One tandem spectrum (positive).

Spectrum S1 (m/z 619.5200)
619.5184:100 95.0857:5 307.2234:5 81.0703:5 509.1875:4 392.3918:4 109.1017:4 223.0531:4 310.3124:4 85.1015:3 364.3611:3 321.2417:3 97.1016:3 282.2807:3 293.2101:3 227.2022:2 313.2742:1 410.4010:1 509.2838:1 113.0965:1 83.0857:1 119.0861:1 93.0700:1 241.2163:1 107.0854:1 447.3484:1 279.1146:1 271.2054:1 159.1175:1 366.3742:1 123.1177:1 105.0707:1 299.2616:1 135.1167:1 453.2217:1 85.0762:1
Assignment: Low-mass fragments fit 159.1175 C12H15+, 119.0861 C9H11+, 113.0965 C7H13O+, 109.1017 C8H13+, 107.0854 C8H11+, 105.0707 C8H9+, 97.1016 C7H13+, 95.0857 C7H11+, 93.0700 C7H9+, 85.1015 C6H13+, 85.0762 C4H9N2+, 83.0857 C6H11+, 81.0703 C6H9+. No formula scored well. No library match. Elutes at 571 s.

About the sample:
The study covers: Homo sapiens, Propionibacterium acnes
MS platform: Q Exactive
Preparation in this study: Hair follicle extracts analysed by LC-MS/MS on a Q Exactive (untargeted); targeted detection on a triple quadrupole.
Study: hair follicles propimycin detection
